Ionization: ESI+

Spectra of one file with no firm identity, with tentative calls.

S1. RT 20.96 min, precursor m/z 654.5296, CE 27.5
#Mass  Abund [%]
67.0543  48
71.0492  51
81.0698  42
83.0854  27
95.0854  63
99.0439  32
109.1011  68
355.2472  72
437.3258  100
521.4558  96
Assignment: Ion formula probably C38H72NO7+.
Annotated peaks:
- 67.0543 C5H7+
- 71.0492 C4H7O+
- 81.0698 C6H9+
- 83.0854 C6H11+
- 95.0854 C7H11+
- 99.0439 C5H7O2+
- 109.1011 C8H13+
- 355.2472 C20H35O5+
- 437.3258 C26H45O5+
- 521.4558 C33H61O4+

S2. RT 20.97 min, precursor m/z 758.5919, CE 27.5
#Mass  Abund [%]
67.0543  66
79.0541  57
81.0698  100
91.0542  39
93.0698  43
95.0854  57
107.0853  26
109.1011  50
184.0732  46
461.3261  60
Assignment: Tentative formulas, best first: C46H80NO7+ 0.86. Assuming C46H80NO7+: fragments: 461.3261 C28H45O5+, 109.1011 C8H13+, 107.0853 C8H11+, 95.0854 C7H11+, 93.0698 C7H9+, 91.0542 C7H7+, 81.0698 C6H9+, 79.0541 C6H7+, 67.0543 C5H7+. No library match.

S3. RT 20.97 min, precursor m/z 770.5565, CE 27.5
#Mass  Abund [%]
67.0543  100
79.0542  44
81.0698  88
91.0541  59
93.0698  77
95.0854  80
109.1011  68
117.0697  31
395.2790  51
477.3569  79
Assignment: Fragments with one fitting formula: 117.0697 C9H9+, 109.1011 C8H13+, 95.0854 C7H11+, 93.0698 C7H9+, 91.0541 C7H7+, 81.0698 C6H9+, 79.0542 C6H7+, 67.0543 C5H7+. Formula: undetermined. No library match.

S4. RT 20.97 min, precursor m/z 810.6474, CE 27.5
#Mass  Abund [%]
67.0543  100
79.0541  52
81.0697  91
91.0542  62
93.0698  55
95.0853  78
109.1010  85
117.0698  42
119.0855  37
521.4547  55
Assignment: Fragments with one fitting formula: 119.0855 C9H11+, 117.0698 C9H9+, 109.1010 C8H13+, 95.0853 C7H11+, 93.0698 C7H9+, 91.0542 C7H7+, 81.0697 C6H9+, 79.0541 C6H7+, 67.0543 C5H7+. Formula: undetermined. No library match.

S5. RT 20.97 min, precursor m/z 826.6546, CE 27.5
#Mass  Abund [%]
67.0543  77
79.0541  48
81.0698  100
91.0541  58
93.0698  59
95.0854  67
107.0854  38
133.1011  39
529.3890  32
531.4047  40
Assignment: Fragments with one fitting formula: 133.1011 C10H13+, 107.0854 C8H11+, 95.0854 C7H11+, 93.0698 C7H9+, 91.0541 C7H7+, 81.0698 C6H9+, 79.0541 C6H7+, 67.0543 C5H7+. Formula: undetermined. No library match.

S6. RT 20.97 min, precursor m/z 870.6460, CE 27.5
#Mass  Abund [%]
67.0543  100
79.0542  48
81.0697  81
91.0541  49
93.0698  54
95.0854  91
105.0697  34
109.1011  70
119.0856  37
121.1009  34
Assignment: Fragments with one fitting formula: 119.0856 C9H11+, 109.1011 C8H13+, 105.0697 C8H9+, 95.0854 C7H11+, 93.0698 C7H9+, 91.0541 C7H7+, 81.0697 C6H9+, 79.0542 C6H7+, 67.0543 C5H7+. Formula: undetermined. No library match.

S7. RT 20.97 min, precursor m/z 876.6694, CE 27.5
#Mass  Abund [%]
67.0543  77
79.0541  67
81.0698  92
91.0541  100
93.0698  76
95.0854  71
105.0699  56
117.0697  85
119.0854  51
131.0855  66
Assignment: Fragments with one fitting formula: 131.0855 C10H11+, 119.0854 C9H11+, 117.0697 C9H9+, 105.0699 C8H9+, 95.0854 C7H11+, 93.0698 C7H9+, 91.0541 C7H7+, 81.0698 C6H9+, 79.0541 C6H7+, 67.0543 C5H7+. Formula: undetermined. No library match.

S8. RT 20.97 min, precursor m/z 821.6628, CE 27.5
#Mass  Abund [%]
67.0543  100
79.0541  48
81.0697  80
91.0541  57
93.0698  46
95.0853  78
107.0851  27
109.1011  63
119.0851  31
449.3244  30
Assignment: Ion formula probably C51H90NaO6+.
Annotated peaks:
- 67.0543 C5H7+
- 79.0541 C6H7+
- 81.0697 C6H9+
- 91.0541 C7H7+
- 93.0698 C7H9+
- 95.0853 C7H11+
- 107.0851 C8H11+
- 109.1011 C8H13+
- 119.0851 C9H11+

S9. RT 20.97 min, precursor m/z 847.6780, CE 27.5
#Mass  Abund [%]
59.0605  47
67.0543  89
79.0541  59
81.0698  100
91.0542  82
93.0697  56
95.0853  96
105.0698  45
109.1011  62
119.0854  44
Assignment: Fragments with one fitting formula: 119.0854 C9H11+, 109.1011 C8H13+, 105.0698 C8H9+, 95.0853 C7H11+, 93.0697 C7H9+, 91.0542 C7H7+, 81.0698 C6H9+, 79.0541 C6H7+, 67.0543 C5H7+, 59.0605 C2H7N2+. Formula: undetermined. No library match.

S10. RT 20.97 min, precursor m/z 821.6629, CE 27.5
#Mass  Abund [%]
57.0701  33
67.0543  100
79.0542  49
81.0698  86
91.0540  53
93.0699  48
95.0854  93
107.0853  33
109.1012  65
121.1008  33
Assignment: Ion formula probably C51H90NaO6+.
Annotated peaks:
- 57.0701 C4H9+
- 67.0543 C5H7+
- 79.0542 C6H7+
- 81.0698 C6H9+
- 91.0540 C7H7+
- 93.0699 C7H9+
- 95.0854 C7H11+
- 107.0853 C8H11+
- 109.1012 C8H13+

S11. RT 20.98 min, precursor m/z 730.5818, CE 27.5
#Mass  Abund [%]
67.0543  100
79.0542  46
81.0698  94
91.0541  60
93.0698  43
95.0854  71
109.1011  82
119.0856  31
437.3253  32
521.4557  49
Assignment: Fragments with one fitting formula: 119.0856 C9H11+, 109.1011 C8H13+, 95.0854 C7H11+, 93.0698 C7H9+, 91.0541 C7H7+, 81.0698 C6H9+, 79.0542 C6H7+, 67.0543 C5H7+. Formula: undetermined. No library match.

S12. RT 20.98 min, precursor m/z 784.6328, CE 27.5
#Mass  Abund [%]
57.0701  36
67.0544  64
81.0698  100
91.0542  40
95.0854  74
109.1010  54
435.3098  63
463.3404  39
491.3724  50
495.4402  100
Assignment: Fragments with one fitting formula: 109.1010 C8H13+, 95.0854 C7H11+, 91.0542 C7H7+, 81.0698 C6H9+, 67.0544 C5H7+, 57.0701 C4H9+. Formula: undetermined. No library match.

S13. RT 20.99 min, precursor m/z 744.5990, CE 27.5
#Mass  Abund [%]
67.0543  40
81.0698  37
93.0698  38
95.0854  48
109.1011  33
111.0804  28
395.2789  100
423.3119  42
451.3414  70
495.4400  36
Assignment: Fragments with one fitting formula: 111.0804 C7H11O+, 109.1011 C8H13+, 95.0854 C7H11+, 93.0698 C7H9+, 81.0698 C6H9+, 67.0543 C5H7+. Formula: undetermined. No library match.

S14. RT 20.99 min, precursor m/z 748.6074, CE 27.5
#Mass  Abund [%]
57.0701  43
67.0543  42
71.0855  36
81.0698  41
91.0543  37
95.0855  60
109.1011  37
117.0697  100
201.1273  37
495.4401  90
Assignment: Tentative formulas, best first: C45H82NO7+ 0.89. Assuming C45H82NO7+: fragments: 495.4401 C31H59O4+, 201.1273 C14H17O+, 117.0697 C9H9+, 109.1011 C8H13+, 95.0855 C7H11+, 91.0543 C7H7+, 81.0698 C6H9+, 71.0855 C5H11+, 67.0543 C5H7+, 57.0701 C4H9+. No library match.

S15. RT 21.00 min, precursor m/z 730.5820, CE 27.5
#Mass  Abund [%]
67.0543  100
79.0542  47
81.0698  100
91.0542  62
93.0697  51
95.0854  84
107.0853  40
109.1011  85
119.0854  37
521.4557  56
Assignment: Tentative formulas, best first: C41H80NO9+ 0.83. The first would be C41H79NO9 as [M+H]+. Assuming C41H80NO9+: main product ions: 521.4557 C33H61O4+, 119.0854 C9H11+, 109.1011 C8H13+, 107.0853 C8H11+, 95.0854 C7H11+, 93.0697 C7H9+, 91.0542 C7H7+, 81.0698 C6H9+, 79.0542 C6H7+, 67.0543 C5H7+. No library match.

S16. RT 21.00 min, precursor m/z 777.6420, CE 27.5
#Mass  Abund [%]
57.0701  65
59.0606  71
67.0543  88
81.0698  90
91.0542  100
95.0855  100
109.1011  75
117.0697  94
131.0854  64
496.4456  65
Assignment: Fragments with one fitting formula: 131.0854 C10H11+, 117.0697 C9H9+, 109.1011 C8H13+, 95.0855 C7H11+, 91.0542 C7H7+, 81.0698 C6H9+, 67.0543 C5H7+, 59.0606 C2H7N2+, 57.0701 C4H9+. Formula: undetermined. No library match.

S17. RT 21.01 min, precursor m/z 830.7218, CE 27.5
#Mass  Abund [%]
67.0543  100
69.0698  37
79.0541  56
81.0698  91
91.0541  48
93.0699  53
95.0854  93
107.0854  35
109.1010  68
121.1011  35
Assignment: Ion formula probably C52H96NO6+.
Annotated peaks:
- 67.0543 C5H7+
- 69.0698 C5H9+
- 79.0541 C6H7+
- 81.0698 C6H9+
- 91.0541 C7H7+
- 93.0699 C7H9+
- 95.0854 C7H11+
- 107.0854 C8H11+
- 109.1010 C8H13+

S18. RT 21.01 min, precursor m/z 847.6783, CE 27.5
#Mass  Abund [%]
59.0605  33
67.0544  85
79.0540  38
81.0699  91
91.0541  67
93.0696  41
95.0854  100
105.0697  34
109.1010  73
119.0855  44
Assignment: Fragments with one fitting formula: 119.0855 C9H11+, 109.1010 C8H13+, 105.0697 C8H9+, 95.0854 C7H11+, 93.0696 C7H9+, 91.0541 C7H7+, 81.0699 C6H9+, 79.0540 C6H7+, 67.0544 C5H7+, 59.0605 C2H7N2+. Formula: undetermined. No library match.

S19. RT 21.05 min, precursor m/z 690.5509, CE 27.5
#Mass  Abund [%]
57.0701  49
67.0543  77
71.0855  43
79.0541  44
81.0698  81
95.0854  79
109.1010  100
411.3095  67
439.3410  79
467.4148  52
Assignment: Fragments with one fitting formula: 109.1010 C8H13+, 95.0854 C7H11+, 81.0698 C6H9+, 79.0541 C6H7+, 71.0855 C5H11+, 67.0543 C5H7+, 57.0701 C4H9+. Formula: undetermined. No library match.

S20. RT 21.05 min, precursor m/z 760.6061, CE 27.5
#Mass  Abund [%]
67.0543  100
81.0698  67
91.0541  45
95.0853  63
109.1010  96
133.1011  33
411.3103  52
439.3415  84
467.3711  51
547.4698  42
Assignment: Fragments with one fitting formula: 133.1011 C10H13+, 109.1010 C8H13+, 95.0853 C7H11+, 91.0541 C7H7+, 81.0698 C6H9+, 67.0543 C5H7+. Formula: undetermined. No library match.

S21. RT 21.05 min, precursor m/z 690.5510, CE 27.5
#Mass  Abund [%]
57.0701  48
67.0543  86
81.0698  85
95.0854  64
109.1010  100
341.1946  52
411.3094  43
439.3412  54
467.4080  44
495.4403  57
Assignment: Fragments with one fitting formula: 109.1010 C8H13+, 95.0854 C7H11+, 81.0698 C6H9+, 67.0543 C5H7+, 57.0701 C4H9+. Formula: undetermined. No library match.

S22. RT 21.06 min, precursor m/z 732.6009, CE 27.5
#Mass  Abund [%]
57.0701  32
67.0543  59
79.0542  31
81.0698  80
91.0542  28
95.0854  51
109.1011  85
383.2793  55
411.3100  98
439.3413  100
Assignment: Fragments with one fitting formula: 109.1011 C8H13+, 95.0854 C7H11+, 91.0542 C7H7+, 81.0698 C6H9+, 79.0542 C6H7+, 67.0543 C5H7+, 57.0701 C4H9+. Formula: undetermined. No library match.

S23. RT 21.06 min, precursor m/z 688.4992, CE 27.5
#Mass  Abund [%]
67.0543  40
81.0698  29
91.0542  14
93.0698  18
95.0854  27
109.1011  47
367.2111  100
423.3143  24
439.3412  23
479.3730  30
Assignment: Tentative formulas, best first: C37H70NO10+ 0.61. The first would be C37H66O10 as [M+NH4]+. Assuming C37H70NO10+: main product ions: 479.3730 C29H51O5+, 439.3412 C26H47O5+, 367.2111 C20H31O6+, 109.1011 C8H13+, 95.0854 C7H11+, 93.0698 C7H9+, 91.0542 C7H7+, 81.0698 C6H9+, 67.0543 C5H7+. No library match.

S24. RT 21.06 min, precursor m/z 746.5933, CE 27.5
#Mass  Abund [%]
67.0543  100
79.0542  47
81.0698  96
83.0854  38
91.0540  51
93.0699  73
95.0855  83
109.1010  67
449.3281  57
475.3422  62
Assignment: Tentative formulas, best first: C45H80NO7+ 0.57. Assuming C45H80NO7+: fragment formulas: 475.3422 C29H47O5+, 109.1010 C8H13+, 95.0855 C7H11+, 93.0699 C7H9+, 91.0540 C7H7+, 83.0854 C6H11+, 81.0698 C6H9+, 79.0542 C6H7+, 67.0543 C5H7+. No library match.

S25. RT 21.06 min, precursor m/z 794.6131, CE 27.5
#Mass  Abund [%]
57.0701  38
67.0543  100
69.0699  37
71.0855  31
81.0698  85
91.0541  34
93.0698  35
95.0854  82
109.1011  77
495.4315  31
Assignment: Fragments with one fitting formula: 109.1011 C8H13+, 95.0854 C7H11+, 93.0698 C7H9+, 91.0541 C7H7+, 81.0698 C6H9+, 71.0855 C5H11+, 69.0699 C5H9+, 67.0543 C5H7+, 57.0701 C4H9+. Formula: undetermined. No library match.

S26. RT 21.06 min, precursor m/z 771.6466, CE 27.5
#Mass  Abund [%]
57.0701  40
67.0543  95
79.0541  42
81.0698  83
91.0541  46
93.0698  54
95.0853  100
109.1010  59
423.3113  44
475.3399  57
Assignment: Ion formula probably C47H88NaO6+.
Annotated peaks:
- 57.0701 C4H9+
- 67.0543 C5H7+
- 79.0541 C6H7+
- 81.0698 C6H9+
- 91.0541 C7H7+
- 93.0698 C7H9+
- 95.0853 C7H11+
- 109.1010 C8H13+
- 475.3399 C27H48NaO5+

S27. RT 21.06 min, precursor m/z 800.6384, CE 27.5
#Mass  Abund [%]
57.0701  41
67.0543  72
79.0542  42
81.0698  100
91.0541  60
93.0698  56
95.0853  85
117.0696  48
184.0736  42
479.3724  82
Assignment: Fragments with one fitting formula: 117.0696 C9H9+, 95.0853 C7H11+, 93.0698 C7H9+, 91.0541 C7H7+, 81.0698 C6H9+, 79.0542 C6H7+, 67.0543 C5H7+, 57.0701 C4H9+. Formula: undetermined. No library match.

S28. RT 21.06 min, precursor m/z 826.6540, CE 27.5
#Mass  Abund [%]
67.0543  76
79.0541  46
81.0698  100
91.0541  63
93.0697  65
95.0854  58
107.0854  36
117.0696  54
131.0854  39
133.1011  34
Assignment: Fragments with one fitting formula: 133.1011 C10H13+, 131.0854 C10H11+, 117.0696 C9H9+, 107.0854 C8H11+, 95.0854 C7H11+, 93.0697 C7H9+, 91.0541 C7H7+, 81.0698 C6H9+, 79.0541 C6H7+, 67.0543 C5H7+. Formula: undetermined. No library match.

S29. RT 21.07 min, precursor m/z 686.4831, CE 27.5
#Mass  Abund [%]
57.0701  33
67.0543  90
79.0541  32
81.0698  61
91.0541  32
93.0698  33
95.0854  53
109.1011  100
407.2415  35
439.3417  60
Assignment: Ion formula probably C37H68NO10+.
Annotated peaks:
- 57.0701 C4H9+
- 67.0543 C5H7+
- 79.0541 C6H7+
- 81.0698 C6H9+
- 91.0541 C7H7+
- 93.0698 C7H9+
- 95.0854 C7H11+
- 109.1011 C8H13+
- 439.3417 C26H47O5+

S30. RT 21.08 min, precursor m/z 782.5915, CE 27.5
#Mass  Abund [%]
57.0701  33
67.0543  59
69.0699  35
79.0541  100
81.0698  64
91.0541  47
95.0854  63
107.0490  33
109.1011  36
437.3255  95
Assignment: Fragments with one fitting formula: 109.1011 C8H13+, 107.0490 C7H7O+, 95.0854 C7H11+, 91.0541 C7H7+, 81.0698 C6H9+, 79.0541 C6H7+, 69.0699 C5H9+, 67.0543 C5H7+, 57.0701 C4H9+. Formula: undetermined. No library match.

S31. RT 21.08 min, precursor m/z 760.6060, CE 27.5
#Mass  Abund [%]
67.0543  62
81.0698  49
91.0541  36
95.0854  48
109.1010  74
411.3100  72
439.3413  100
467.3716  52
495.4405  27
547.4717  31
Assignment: Fragments with one fitting formula: 109.1010 C8H13+, 95.0854 C7H11+, 91.0541 C7H7+, 81.0698 C6H9+, 67.0543 C5H7+. Formula: undetermined. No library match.

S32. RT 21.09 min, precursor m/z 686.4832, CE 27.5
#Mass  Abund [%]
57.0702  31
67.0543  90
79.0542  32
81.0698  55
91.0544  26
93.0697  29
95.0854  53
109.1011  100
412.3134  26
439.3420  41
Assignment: Ion formula probably C37H68NO10+.
Annotated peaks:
- 57.0702 C4H9+
- 67.0543 C5H7+
- 79.0542 C6H7+
- 81.0698 C6H9+
- 91.0544 C7H7+
- 93.0697 C7H9+
- 95.0854 C7H11+
- 109.1011 C8H13+
- 439.3420 C26H47O5+

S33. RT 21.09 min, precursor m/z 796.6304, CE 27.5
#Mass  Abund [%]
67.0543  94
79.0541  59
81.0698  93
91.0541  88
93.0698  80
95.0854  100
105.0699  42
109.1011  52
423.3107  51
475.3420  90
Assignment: Fragments with one fitting formula: 109.1011 C8H13+, 105.0699 C8H9+, 95.0854 C7H11+, 93.0698 C7H9+, 91.0541 C7H7+, 81.0698 C6H9+, 79.0541 C6H7+, 67.0543 C5H7+. Formula: undetermined. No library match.

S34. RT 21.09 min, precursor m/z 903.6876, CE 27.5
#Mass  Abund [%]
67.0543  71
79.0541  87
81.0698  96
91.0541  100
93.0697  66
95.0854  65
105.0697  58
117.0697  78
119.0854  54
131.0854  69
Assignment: Fragments with one fitting formula: 131.0854 C10H11+, 119.0854 C9H11+, 117.0697 C9H9+, 105.0697 C8H9+, 95.0854 C7H11+, 93.0697 C7H9+, 91.0541 C7H7+, 81.0698 C6H9+, 79.0541 C6H7+, 67.0543 C5H7+. Formula: undetermined. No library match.
